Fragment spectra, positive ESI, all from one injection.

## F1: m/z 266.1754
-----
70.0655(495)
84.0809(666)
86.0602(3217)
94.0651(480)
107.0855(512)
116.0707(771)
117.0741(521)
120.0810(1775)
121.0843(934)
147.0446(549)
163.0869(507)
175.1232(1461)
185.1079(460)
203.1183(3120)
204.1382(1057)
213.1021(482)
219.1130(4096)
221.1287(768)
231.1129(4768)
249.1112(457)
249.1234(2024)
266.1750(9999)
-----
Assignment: Tentative composition C15H24NO3+. This scan alone may not settle the call. Retention 141 s.

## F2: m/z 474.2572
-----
70.0654(2883) [C4H8N+]
72.0810(2737) [C4H10N+]
84.0445(1077) [C4H6NO+]
84.0808(1521) [C5H10N+]
86.0965(9999) [C5H12N+]
88.0394(638) [C3H6NO2+]
102.0549(1246) [C4H8NO2+]
110.0714(1009) [C5H8N3+]
116.0708(808) [C5H10NO2+]
118.0864(832) [C5H12NO2+]
129.1025(1235) [C6H13N2O+]
157.0609(669) [C6H9N2O3+]
159.0918(722) [C10H11N2+]
181.0610(734) [C8H9N2O3+]
187.1079(1775) [C8H15N2O3+]
199.0718(690) [C8H11N2O4+]
215.1389(1103) [C10H19N2O3+]
216.0980(1374) [C8H14N3O4+]
226.0825(1360) [C9H12N3O4+]
231.1705(824) [C11H23N2O3+]
244.0929(3054) [C9H14N3O5+]
357.1763(717) [C15H25N4O6+]
-----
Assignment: C20H36N5O8+; most likely C20H35N5O8 as [M+H]+. No structure assigned. This scan alone may not settle the call. (p = 0.88). Retention 138 s.

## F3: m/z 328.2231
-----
70.0654(9999) [C4H8N+]
72.0811(1681) [C4H10N+]
84.0809(1504) [C5H10N+]
85.0285(699) [C4H5O2+]
86.0965(3247) [C5H12N+]
110.0713(444) [C5H8N3+]
116.0708(1427) [C5H10NO2+]
120.0810(5844) [C8H10N+]
139.0756(781) [C8H11O2+]
167.0703(2614) [C9H11O3+]
169.1336(766) [C9H17N2O+]
181.0498(4904)
182.0815(529) [C9H12NO3+]
183.1496(2043) [C10H19N2O+]
197.1289(657) [C10H17N2O2+]
211.1444(1525) [C11H19N2O2+]
215.1391(7050) [C10H19N2O3+]
216.1426(660)
229.1547(3962) [C11H21N2O3+ (loss of C5H9NO)]
283.1812(1002)
312.1337(578)
328.2232(1950) [C16H30N3O4+ (precursor)]
-----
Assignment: C16H30N3O4+; most likely C16H29N3O4 as [M+H]+. No structure assigned. Likely class: Carboxylic acids and derivatives. (p = 0.96). Retention 133 s.
Ranked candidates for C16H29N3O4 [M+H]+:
- Ile-Val-Pro, CCC(C)C(N)C(=O)NC(C(=O)N1CCCC1C(=O)O)C(C)C (0.09)
- Ile-Pro-Val, CCC(C)C(N)C(=O)N1CCCC1C(=O)NC(C(=O)O)C(C)C (0.07)
- Val-Ile-Pro, CCC(C)C(NC(=O)C(N)C(C)C)C(=O)N1CCCC1C(=O)O (0.03)
- other (0.81)

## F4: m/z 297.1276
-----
70.0654(1599) [C4H8N+]
72.0811(1344) [C4H10N+]
81.0337(787) [C5H5O+]
84.0809(3427) [C5H10N+]
86.0602(1070) [C4H8NO+]
86.0965(2165) [C5H12N+]
87.0441(1120) [C4H7O2+]
89.0597(1437)
120.0810(9999) [C8H10N+]
121.0844(751)
129.1025(1927) [C6H13N2O+]
130.0867(678) [C6H12NO2+]
133.0864(651)
136.0761(707) [C8H10NO+]
150.0588(685) [C5H12NO2S+]
168.0998(857)
203.1181(632) [C12H15N2O+ (loss of C2H6O2S)]
235.1078(823) [C12H15N2O3+ (loss of C2H6S)]
238.1413(1075)
279.1706(1881)
283.1292(947)
297.1278(801) [C14H21N2O3S+ (precursor)]
-----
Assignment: Tentatively H-Phe-Met-OH, CSCCC(NC(=O)C(N)Cc1ccccc1)C(=O)O or a related isomer (C14H20N2O3S, [M+H]+). This scan alone may not settle the call. (p = 0.61). Retention 136 s.
Ranked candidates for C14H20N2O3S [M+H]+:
- H-Phe-Met-OH, CSCCC(NC(=O)C(N)Cc1ccccc1)C(=O)O (0.36)
- other (0.64)

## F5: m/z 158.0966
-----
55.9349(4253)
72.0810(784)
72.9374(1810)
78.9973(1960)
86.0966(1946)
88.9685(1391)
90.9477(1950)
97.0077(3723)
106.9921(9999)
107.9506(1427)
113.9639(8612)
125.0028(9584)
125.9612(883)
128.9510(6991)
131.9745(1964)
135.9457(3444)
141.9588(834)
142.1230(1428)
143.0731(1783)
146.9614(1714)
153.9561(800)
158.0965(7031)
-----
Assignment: Tentative composition C11H12N+. Possibly formed in the source. Some main peaks are unassigned, so the spectrum may be mixed. Retention 130 s.

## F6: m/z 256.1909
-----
69.0702(222) [C5H9+]
70.0654(281) [C4H8N+]
84.0445(588) [C4H6NO+]
84.0810(659) [C5H10N+]
84.9597(268)
86.0965(1197) [C5H12N+]
89.0598(694)
110.0713(174)
129.0662(279)
130.0865(312) [C6H12NO2+]
133.0862(405)
146.1179(300) [C7H16NO2+]
158.9276(168)
192.1024(289)
193.1056(211)
197.1288(1061)
198.1493(313) [C11H20NO2+ (loss of C3H6O)]
220.1697(410) [C14H22NO+ (loss of 2 H2O)]
238.1801(1084) [C14H24NO2+ (loss of H2O)]
239.1488(497)
239.1840(180)
256.1907(9999) [C14H26NO3+ (precursor)]
-----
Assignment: C14H26NO3+; most likely C14H25NO3 as [M+H]+. No structure assigned. (p = 0.80). Retention 132 s.

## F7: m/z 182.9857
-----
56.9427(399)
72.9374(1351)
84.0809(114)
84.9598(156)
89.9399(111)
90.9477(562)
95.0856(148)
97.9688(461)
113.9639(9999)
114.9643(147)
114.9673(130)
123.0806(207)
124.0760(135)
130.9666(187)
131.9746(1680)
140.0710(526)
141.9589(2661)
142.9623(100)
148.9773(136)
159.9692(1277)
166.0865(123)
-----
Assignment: Reads as inorganic or metal-containing ion. (p = 0.80). Retention 135 s.

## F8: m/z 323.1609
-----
70.0659(662) [C4H8N+]
72.0815(787) [C4H10N+]
84.0814(619) [C5H10N+]
85.0654(2846) [C5H9O+]
86.0971(773) [C5H12N+]
107.0605(466) [C6H7N2+]
131.0858(1058) [C10H11+]
136.0759(657) [C8H10NO+]
145.1015(592) [C11H13+]
149.0963(1000) [C10H13O+]
154.0865(685) [C8H12NO2+]
161.1074(5165) [C10H13N2+]
163.1230(810) [C10H15N2+]
164.0707(601) [C9H10NO2+]
167.1068(877) [C10H15O2+]
179.1182(726) [C10H15N2O+]
191.1070(2365) [C12H15O2+]
209.1176(3335) [C12H17O3+]
227.1279(6166) [C12H19O4+ (loss of C4H4N2O)]
260.1760(821)
306.1813(9999)
307.1848(588)
-----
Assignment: Tentative composition C16H23N2O5+. This scan alone may not settle the call. (p = 0.78). Retention 139 s.

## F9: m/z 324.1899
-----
56.0500(1315) [C3H6N+]
70.0654(4609) [C4H8N+]
72.0810(2110) [C4H10N+]
74.0603(4821) [C3H8NO+]
84.0445(2507) [C4H6NO+]
84.0809(4831) [C5H10N+]
86.0965(3640) [C5H12N+]
95.0604(1404) [C5H7N2+]
112.0870(1041) [C5H10N3+]
116.0709(1120) [C5H10NO2+]
120.0810(1308) [C8H10N+]
129.1025(1319) [C6H13N2O+]
130.0865(9755) [C6H12NO2+]
131.0900(883)
187.1444(2352) [C9H19N2O2+]
194.1178(823) [C11H16NO2+]
211.1051(915) [C8H16N2NaO3+]
225.1212(4079) [C9H18N2NaO3+ (loss of C5H9NO)]
234.0872(1167)
253.1660(876)
279.1342(1019)
324.1895(9999) [C14H27N3NaO4+ (precursor)]
-----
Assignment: C14H27N3NaO4+; most likely C14H27N3O4 as [M+Na]+. No structure assigned. (p = 0.80). Retention 132 s.

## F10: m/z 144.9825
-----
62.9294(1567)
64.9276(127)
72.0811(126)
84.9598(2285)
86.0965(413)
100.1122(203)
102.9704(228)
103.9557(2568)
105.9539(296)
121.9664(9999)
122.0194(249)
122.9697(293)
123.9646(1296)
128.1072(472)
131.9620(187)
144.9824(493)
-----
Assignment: Reads as inorganic or metal-containing ion. (p = 0.80). Retention 133 s.

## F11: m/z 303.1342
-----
70.0655(1097) [C4H8N+]
72.0811(3076) [C4H10N+]
84.0809(529) [C5H10N+]
86.0965(2448) [C5H12N+]
111.1171(466) [C8H15+]
120.0810(651) [C8H10N+]
132.1021(759) [C6H14NO2+]
135.0555(412) [C7H7N2O+]
143.1182(1780)
146.1179(903)
157.1336(629)
160.0967(498) [C7H14NO3+]
168.0479(506)
171.1128(1417) [C8H15N2O2+]
195.0921(7870) [C13H11N2+]
196.0955(923)
203.1392(809)
207.0920(1077) [C14H11N2+ (loss of C2H8O4)]
225.1019(530) [C14H13N2O+ (loss of C2H6O3)]
285.1234(9999) [C16H17N2O3+ (loss of H2O)]
286.1265(1709)
303.1338(9784) [C16H19N2O4+ (precursor)]
-----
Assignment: [M+H]+ of C16H18N2O4; best candidate, uncertain: Aspergillspin B, OCC(O)C(O)CC(O)c1nccc2c1[nH]c1ccccc12. (p = 0.52). Retention 136 s.
Ranked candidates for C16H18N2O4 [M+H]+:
- Aspergillspin B, OCC(O)C(O)CC(O)c1nccc2c1[nH]c1ccccc12 (0.52)
- other (0.48)

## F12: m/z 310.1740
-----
70.0654(1424) [C4H8N+]
72.0810(943) [C4H10N+]
84.0808(1955) [C5H10N+]
86.0965(1958) [C5H12N+]
105.0337(3086) [C7H5O+]
110.0716(721) [C5H8N3+]
116.0709(713) [C5H10NO2+]
120.0811(718) [C8H10N+]
129.1023(734) [C6H13N2O+]
136.0760(586) [C8H10NO+]
154.0842(1212) [C6H13NNaO2+]
166.0865(462) [C9H12NO2+]
177.0661(979)
194.0270(524)
197.0901(5366) [C7H14N2NaO3+]
198.0938(509)
219.0634(684)
248.1395(656)
265.1785(592)
292.1661(2614)
294.1454(653)
310.1742(9999) [C13H25N3NaO4+ (precursor)]
-----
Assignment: C13H25N3NaO4+; most likely C13H25N3O4 as [M+Na]+. No structure assigned. This scan alone may not settle the call. (p = 0.87). Retention 131 s.

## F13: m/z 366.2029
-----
56.0500(2049) [C3H6N+]
60.0448(3125) [C2H6NO+]
70.0654(8075) [C4H8N+]
84.0808(3952) [C5H10N+]
86.0965(9999) [C5H12N+]
104.0530(2707)
110.0716(4575) [C5H8N3+]
116.0709(1987) [C5H10NO2+]
120.0810(3689) [C8H10N+]
129.1026(1478) [C6H13N2O+]
130.0866(1557) [C6H12NO2+]
136.0762(1297) [C8H10NO+]
157.1336(3874) [C8H17N2O+]
158.0815(1244) [C7H12NO3+]
279.1339(1376) [C14H19N2O4+ (loss of C4H9NO)]
322.2122(1369) [C17H28N3O3+ (loss of CO2)]
325.1327(1533)
330.1196(1456)
330.2635(1487)
343.1435(1492)
349.1354(1786)
366.2023(2121) [C18H28N3O5+ (precursor)]
-----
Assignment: Tentatively Leu-Ala-Tyr, CC(C)CC(N)C(=O)NC(C)C(=O)NC(Cc1ccc(O)cc1)C(=O)O or a related isomer (C18H27N3O5, [M+H]+). (p = 0.50). Retention 140 s.

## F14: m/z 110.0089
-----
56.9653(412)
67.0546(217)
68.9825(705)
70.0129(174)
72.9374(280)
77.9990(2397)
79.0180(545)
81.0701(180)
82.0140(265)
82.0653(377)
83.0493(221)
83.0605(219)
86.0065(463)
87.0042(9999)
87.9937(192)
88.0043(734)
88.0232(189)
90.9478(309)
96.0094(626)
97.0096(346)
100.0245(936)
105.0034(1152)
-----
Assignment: Likely magnesium adduct ion: MgC3H4NO2+. (p = 0.94). Retention 140 s.

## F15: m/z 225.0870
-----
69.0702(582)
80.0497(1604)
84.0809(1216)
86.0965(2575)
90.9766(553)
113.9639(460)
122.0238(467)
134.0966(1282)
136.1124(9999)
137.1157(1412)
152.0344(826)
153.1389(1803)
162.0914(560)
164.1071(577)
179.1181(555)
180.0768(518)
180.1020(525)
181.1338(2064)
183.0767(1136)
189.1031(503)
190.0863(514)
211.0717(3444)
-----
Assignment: Ion formula C10H13N2O4+; adduct and structure open. This scan alone may not settle the call. Some main peaks are unassigned, so the spectrum may be mixed. Retention 134 s.

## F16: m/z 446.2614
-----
60.0448(831) [C2H6NO+]
70.0654(3042) [C4H8N+]
72.0810(9999) [C4H10N+]
84.0809(1350) [C5H10N+]
86.0965(7392) [C5H12N+]
101.0711(1816) [C4H9N2O+]
129.0661(2304) [C5H9N2O2+]
129.1025(801) [C6H13N2O+]
141.1025(1150) [C7H13N2O+]
159.1129(5122) [C7H15N2O2+]
171.0764(1274) [C7H11N2O3+]
187.1080(2546) [C8H15N2O3+]
198.0878(4846) [C8H12N3O3+]
215.1391(854) [C10H19N2O3+]
216.0981(2707) [C8H14N3O4+]
217.0818(693) [C8H13N2O5+]
231.1704(2196) [C11H23N2O3+]
252.1343(904) [C12H18N3O3+]
269.1609(2254) [C12H21N4O3+]
287.1714(737) [C12H23N4O4+]
297.1558(4594) [C13H21N4O4+]
315.1667(867) [C13H23N4O5+]
-----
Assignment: Tentative composition C19H36N5O7+. (p = 0.84). Retention 140 s.

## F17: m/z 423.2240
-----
70.0655(2903) [C4H8N+]
72.0811(2964) [C4H10N+]
84.0446(1022) [C4H6NO+]
84.0809(5458) [C5H10N+]
86.0966(9999) [C5H12N+]
110.0714(1163) [C5H8N3+]
116.0709(1238) [C5H10NO2+]
120.0809(2359) [C8H10N+]
129.1025(2198) [C6H13N2O+]
130.0867(1191) [C6H12NO2+]
131.1183(1028) [C6H15N2O+]
136.0760(6757) [C8H10NO+]
165.0549(1395) [C9H9O3+]
182.0813(3354) [C9H12NO3+]
196.1449(1659) [C10H18N3O+]
197.1290(1474) [C10H17N2O2+]
214.1547(1255) [C10H20N3O2+]
233.1649(998) [C14H21N2O+]
239.1366(2137)
242.1503(1542) [C11H20N3O3+]
306.2154(1146)
352.2205(3679)
-----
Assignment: Tentatively Gln-Leu-Tyr, CC(C)CC(NC(=O)C(N)CCC(N)=O)C(=O)NC(Cc1ccc(O)cc1)C(=O)O or a related isomer (C20H30N4O6, [M+H]+). Likely class: Polypeptides. (p = 0.52). Retention 135 s.

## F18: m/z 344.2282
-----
70.0655(333)
72.0811(3134)
84.0809(367)
86.0965(1495)
88.0394(369)
89.0598(5000) [C4H9O2+]
90.0630(208)
116.0708(680)
127.0869(972)
132.1022(851)
133.0862(3513) [C6H13O3+]
134.0895(260)
141.1026(185)
142.0865(1070)
169.0973(763)
170.0815(206)
177.1125(822) [C8H17O4+]
187.1081(9999)
201.1238(489)
215.1028(2342)
327.2014(1581) [C14H31O8+ (loss of NH3)]
328.2039(224)
-----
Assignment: Ion formula C14H34NO8+; adduct and structure open. Likely class: Organooxygen compounds. This scan alone may not settle the call. (p = 0.94). Retention 134 s.

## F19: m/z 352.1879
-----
60.0449(598) [C2H6NO+]
70.0655(1153) [C4H8N+]
72.0811(884) [C4H10N+]
84.0809(1081) [C5H10N+]
86.0965(845) [C5H12N+]
87.0554(1014) [C3H7N2O+]
116.0708(1321) [C5H10NO2+]
118.0866(500) [C5H12NO2+]
120.0810(4101) [C8H10N+]
121.0650(1000) [C8H9O+]
121.0843(444)
136.0762(575) [C8H10NO+]
140.0686(565)
144.0810(424) [C10H10N+]
162.0915(1108) [C10H12NO+]
176.1074(452) [C11H14NO+]
207.1131(9999) [C11H15N2O2+]
208.1168(1377)
209.1649(1357) [C12H21N2O+]
235.1079(1556) [C12H15N2O3+]
253.1519(1651)
265.1552(434) [C14H21N2O3+ (loss of C3H5NO2)]
-----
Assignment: [M+H]+ of C17H25N3O5; probably Ser-Phe-Val, CC(C)C(NC(=O)C(Cc1ccccc1)NC(=O)C(N)CO)C(=O)O or a near isomer. (p = 0.71). Retention 142 s.
Ranked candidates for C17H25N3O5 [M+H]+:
- Ser-Phe-Val, CC(C)C(NC(=O)C(Cc1ccccc1)NC(=O)C(N)CO)C(=O)O (0.71)
- Phe-Ser-Val, CC(C)C(NC(=O)C(CO)NC(=O)C(N)Cc1ccccc1)C(=O)O (0.03)
- other (0.26)

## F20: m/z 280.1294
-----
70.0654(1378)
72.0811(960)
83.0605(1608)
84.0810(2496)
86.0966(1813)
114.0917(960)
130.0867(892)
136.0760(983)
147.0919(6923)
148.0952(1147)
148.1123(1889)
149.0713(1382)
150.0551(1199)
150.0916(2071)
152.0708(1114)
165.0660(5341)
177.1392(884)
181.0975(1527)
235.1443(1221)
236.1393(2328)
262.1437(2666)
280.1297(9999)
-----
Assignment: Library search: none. Formula: undetermined. Mass differences fit CO2 to 236.1393. Fragments with one fitting formula: 152.0708 C8H10NO2+, 150.0916 C9H12NO+, 148.1123 C10H14N+, 147.0919 C9H11N2+, 136.0760 C8H10NO+, 130.0867 C6H12NO2+, 114.0917 C6H12NO+, 86.0966 C5H12N+, 84.0810 C5H10N+, 83.0605 C4H7N2+, 72.0811 C4H10N+, 70.0654 C4H8N+. Possible markers: 86.0966 (leucine or isoleucine immonium), 84.0810 (lysine or pipecolate immonium), 70.0654 (proline immonium). Retention 134 s.

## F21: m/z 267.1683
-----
60.0448(1273) [C2H6NO+]
82.0653(776) [C5H8N+]
84.0808(920) [C5H10N+]
86.0965(421) [C5H12N+]
120.0810(4655) [C8H10N+]
121.0843(472)
144.0810(662) [C10H10N+]
146.0967(1387) [C10H12N+]
148.0759(491) [C9H10NO+]
148.1123(7182) [C10H14N+]
149.1154(677)
154.0840(2502) [C6H13NNaO2+]
163.1229(1606) [C10H15N2+]
180.1021(5561) [C10H14NO2+ (loss of C2H10NNaO)]
181.1058(541)
189.1026(507)
191.1182(937)
192.1022(2047)
206.1179(617)
207.1131(1380)
235.1075(457)
267.1681(9999) [C12H24N2NaO3+ (precursor)]
-----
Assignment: C12H24N2NaO3+; most likely C12H24N2O3 as [M+Na]+. No structure assigned. Likely class: Carboxylic acids and derivatives. (p = 0.75). Retention 137 s.
Ranked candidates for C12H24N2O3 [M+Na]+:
- Leucylleucine, CC(C)CC(N)C(=O)NC(CC(C)C)C(=O)O (0.14)
- H-Ile-Leu-OH, CCC(C)C(N)C(=O)NC(CC(C)C)C(=O)O (0.10)
- Isoleucylisoleucine, CCC(C)C(N)C(=O)NC(C(=O)O)C(C)CC (0.06)
- H-Leu-Ile-OH, CCC(C)C(NC(=O)C(N)CC(C)C)C(=O)O (0.03)
- other (0.67)

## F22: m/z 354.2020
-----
70.0654(4008) [C4H8N+]
72.0810(889) [C4H10N+]
84.0809(2015) [C5H10N+]
86.0965(1972) [C5H12N+]
110.0714(820) [C5H8N3+]
116.0707(1647) [C5H10NO2+]
120.0808(1045) [C8H10N+]
128.0706(502) [C6H10NO2+]
136.0760(1809) [C8H10NO+]
137.0793(804)
179.0928(615)
193.0974(867) [C10H13N2O2+]
194.1009(798)
213.1236(3122) [C10H17N2O3+]
221.1643(777) [C13H21N2O+]
238.0939(490)
255.1311(522)
263.1028(520)
308.1969(4626) [C16H26N3O3+ (loss of CH2O2)]
309.1997(1013)
319.1298(467)
354.2016(9999) [C17H28N3O5+ (precursor)]
-----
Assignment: Tentative composition C17H28N3O5+. This ion alone may not settle the call. (p = 0.50). Retention 138 s.

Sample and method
Source: Homo sapiens
MS platform: Q Exactive
Preparation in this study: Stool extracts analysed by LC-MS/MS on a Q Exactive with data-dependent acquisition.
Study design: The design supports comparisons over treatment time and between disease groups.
Time: week 6
Material: feces
Clinical group: Crohn's disease
Study: Untargeted Metabolomics Samples UCSD
